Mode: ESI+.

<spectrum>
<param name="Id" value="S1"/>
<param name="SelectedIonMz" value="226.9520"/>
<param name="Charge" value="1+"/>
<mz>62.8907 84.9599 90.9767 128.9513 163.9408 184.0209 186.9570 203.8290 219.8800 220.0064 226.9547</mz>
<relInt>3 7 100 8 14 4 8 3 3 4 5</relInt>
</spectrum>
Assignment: Reads as inorganic or metal-containing ion. (p = 0.80). RT = 0.2 min

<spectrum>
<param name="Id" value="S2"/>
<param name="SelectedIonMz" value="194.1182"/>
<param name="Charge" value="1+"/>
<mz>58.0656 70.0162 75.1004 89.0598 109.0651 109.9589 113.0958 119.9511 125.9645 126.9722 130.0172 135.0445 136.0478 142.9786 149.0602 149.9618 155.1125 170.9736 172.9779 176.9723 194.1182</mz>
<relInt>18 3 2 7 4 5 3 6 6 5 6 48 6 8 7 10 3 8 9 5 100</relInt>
<assignment>"C3H8N+ loss of C8H8O2" "" "" "" "C7H9O+ loss of C4H7NO" "" "C7H13O+ loss of C4H3NO" "" "" "" "" "C8H7O2+ loss of C3H9N" "" "" "C9H9O2+ loss of C2H7N" "" "" "" "" "" "C11H16NO2+ precursor"</assignment>
</spectrum>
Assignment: Best ion formula, uncertain: C11H16NO2+. (p = 0.66). RT = 0.2 min.
Candidates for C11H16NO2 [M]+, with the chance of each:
(3-carboxyphenyl)methyl-trimethylazanium, C[N+](C)(C)Cc1cccc(C(=O)O)c1: 0.46
(4-carboxyphenyl)methyl-trimethylazanium, C[N+](C)(C)Cc1ccc(C(=O)O)cc1: 0.05
not listed: 0.49

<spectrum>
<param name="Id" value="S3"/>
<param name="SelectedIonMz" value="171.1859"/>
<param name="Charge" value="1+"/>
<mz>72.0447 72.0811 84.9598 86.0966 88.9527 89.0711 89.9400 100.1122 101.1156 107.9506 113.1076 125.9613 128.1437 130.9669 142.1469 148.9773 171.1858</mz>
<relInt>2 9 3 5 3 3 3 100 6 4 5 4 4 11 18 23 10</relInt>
<assignment>"" "C4H10N+ loss of C6H13N" "" "C5H12N+ loss of C5H11N" "" "" "" "C6H14N+ loss of C4H9N" "" "" "C6H13N2+ loss of C4H10" "" "C8H18N+ loss of C2H5N" "" "" "" "C10H23N2+ precursor"</assignment>
</spectrum>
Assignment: Likely formula C10H22N2 ([M+H]+, ion C10H23N2+). (p = 0.88). RT = 0.2 min.
Candidates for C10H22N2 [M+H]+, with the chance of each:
N,N,N',N'-tetraethylethene-1,2-diamine, CCN(C=CN(CC)CC)CC: 0.15
not listed: 0.85

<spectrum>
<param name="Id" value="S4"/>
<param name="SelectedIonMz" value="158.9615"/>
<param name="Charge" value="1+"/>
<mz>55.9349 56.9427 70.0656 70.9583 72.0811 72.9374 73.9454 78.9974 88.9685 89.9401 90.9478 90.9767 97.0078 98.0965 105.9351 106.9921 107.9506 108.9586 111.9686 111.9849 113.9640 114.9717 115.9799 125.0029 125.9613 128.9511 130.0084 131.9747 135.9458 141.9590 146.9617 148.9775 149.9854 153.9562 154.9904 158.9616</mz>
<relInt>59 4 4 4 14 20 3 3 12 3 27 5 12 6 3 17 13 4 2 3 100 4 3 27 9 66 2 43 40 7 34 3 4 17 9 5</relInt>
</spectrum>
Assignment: Reads as inorganic or metal-containing ion. (p = 0.80). RT = 0.2 min

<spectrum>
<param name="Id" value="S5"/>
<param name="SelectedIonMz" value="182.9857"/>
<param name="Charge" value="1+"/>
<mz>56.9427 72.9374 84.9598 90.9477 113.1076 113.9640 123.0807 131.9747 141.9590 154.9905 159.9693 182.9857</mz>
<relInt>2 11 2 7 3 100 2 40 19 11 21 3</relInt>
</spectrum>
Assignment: Reads as inorganic or metal-containing ion. (p = 0.80). RT = 0.3 min

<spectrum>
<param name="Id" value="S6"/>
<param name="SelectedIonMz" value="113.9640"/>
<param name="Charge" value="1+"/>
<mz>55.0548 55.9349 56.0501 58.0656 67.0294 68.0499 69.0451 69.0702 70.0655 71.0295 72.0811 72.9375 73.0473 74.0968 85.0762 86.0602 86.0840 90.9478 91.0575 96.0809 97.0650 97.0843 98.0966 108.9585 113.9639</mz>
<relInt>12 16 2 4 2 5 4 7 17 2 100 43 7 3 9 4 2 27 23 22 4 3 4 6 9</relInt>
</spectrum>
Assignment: Probably not a sample metabolite as such: iron adduct ion, FeC2H4NO+. A better scan would help confirm this. (p = 0.95). RT = 0.3 min

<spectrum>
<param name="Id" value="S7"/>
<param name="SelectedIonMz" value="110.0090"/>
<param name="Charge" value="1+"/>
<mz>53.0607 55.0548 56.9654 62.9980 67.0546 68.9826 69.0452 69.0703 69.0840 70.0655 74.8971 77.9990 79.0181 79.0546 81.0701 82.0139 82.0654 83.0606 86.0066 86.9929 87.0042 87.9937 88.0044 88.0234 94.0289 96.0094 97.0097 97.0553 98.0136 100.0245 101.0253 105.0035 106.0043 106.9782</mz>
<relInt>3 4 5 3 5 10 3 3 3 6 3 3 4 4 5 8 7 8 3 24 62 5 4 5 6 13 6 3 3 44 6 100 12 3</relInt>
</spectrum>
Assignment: Probably not a sample metabolite as such: magnesium adduct ion, MgC3H4NO2+. (p = 0.96). RT = 0.3 min

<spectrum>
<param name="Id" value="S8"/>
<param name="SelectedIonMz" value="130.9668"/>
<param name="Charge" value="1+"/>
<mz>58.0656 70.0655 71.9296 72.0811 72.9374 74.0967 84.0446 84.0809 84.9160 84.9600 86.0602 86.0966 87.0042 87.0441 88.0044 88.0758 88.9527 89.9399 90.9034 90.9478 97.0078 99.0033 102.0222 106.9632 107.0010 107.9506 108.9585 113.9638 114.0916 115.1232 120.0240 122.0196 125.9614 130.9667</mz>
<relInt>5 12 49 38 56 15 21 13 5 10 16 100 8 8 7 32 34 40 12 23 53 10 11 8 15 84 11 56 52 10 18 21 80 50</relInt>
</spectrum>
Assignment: Probably not a sample metabolite as such: iron adduct ion, FeC2H5NO2+. (p = 0.97). RT = 0.3 min

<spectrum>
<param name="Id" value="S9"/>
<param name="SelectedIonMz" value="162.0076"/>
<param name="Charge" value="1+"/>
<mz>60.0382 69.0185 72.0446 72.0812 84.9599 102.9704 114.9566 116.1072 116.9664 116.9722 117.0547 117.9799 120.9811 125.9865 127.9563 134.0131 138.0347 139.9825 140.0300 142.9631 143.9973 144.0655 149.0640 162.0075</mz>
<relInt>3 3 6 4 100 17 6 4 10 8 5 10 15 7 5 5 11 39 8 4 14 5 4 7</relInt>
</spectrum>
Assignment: Reads as inorganic or metal-containing ion. (p = 0.80). RT = 0.3 min

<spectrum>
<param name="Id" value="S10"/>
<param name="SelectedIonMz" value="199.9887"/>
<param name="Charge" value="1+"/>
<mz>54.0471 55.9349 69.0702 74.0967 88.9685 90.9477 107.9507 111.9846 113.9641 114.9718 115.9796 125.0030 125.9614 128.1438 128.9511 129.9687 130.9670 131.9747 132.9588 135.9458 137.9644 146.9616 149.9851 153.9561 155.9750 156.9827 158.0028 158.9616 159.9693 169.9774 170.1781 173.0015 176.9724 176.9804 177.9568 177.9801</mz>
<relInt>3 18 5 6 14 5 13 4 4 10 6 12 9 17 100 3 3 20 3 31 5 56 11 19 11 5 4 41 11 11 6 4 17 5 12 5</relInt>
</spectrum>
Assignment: Reads as inorganic or metal-containing ion. (p = 0.80). RT = 0.3 min

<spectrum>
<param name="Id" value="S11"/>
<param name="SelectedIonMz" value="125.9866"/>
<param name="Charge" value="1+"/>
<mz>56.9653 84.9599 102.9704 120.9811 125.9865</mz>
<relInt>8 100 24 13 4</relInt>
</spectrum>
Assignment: Probably not a sample metabolite as such: calcium adduct ion, CaC3H4NO2+. (p = 0.65). RT = 0.3 min

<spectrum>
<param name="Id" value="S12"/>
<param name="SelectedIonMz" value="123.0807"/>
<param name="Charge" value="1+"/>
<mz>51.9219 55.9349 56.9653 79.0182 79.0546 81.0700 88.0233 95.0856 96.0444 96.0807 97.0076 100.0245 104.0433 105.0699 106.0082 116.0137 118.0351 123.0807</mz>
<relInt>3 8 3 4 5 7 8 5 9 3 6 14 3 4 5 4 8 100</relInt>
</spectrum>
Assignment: Likely formula C8H10O ([M+H]+, ion C8H11O+). RT = 0.3 min

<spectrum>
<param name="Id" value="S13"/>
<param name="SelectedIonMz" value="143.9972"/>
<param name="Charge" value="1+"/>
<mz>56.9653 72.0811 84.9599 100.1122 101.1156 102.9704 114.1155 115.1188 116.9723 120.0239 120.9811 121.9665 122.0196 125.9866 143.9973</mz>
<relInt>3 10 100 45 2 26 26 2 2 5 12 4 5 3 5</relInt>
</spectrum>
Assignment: Reads as inorganic or metal-containing ion. A better scan would help confirm this. (p = 0.78). RT = 0.3 min

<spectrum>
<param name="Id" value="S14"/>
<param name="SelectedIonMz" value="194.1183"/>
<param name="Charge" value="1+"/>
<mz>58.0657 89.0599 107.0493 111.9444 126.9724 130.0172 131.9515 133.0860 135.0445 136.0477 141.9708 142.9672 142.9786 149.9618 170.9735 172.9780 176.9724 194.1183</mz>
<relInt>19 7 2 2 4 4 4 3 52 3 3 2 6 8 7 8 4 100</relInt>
<assignment>"C3H8N+ loss of C8H8O2" "" "C7H7O+ loss of C4H9NO" "" "" "" "" "" "C8H7O2+ loss of C3H9N" "" "" "" "" "" "" "" "" "C11H16NO2+ precursor"</assignment>
</spectrum>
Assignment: Best ion formula, uncertain: C11H16NO2+. (p = 0.66). RT = 0.4 min.
Candidates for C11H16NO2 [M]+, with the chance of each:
(3-carboxyphenyl)methyl-trimethylazanium, C[N+](C)(C)Cc1cccc(C(=O)O)c1: 0.47
(4-carboxyphenyl)methyl-trimethylazanium, C[N+](C)(C)Cc1ccc(C(=O)O)cc1: 0.05
not listed: 0.48

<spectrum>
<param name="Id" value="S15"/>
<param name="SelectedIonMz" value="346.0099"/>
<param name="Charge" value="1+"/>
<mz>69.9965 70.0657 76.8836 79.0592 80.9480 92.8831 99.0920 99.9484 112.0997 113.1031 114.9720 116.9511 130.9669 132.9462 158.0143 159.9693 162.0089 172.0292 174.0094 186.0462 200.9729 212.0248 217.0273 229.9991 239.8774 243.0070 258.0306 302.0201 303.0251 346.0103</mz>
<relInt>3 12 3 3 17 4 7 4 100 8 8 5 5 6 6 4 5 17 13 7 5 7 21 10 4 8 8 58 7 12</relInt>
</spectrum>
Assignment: Probably not a sample metabolite as such: iron adduct ion, FeC10H14N2O8+. A better scan would help confirm this. (p = 0.70). RT = 0.4 min

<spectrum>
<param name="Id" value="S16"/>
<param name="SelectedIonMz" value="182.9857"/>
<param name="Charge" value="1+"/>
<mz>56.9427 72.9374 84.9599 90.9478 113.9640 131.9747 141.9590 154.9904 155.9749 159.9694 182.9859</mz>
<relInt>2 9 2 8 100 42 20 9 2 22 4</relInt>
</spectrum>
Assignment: Reads as inorganic or metal-containing ion. (p = 0.80). RT = 0.4 min

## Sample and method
Sample origin: Rattus norvegicus
Acquired on: Q Exactive
This injection: sex: female
Data set: Nicotine Feeding Response Metabolomics
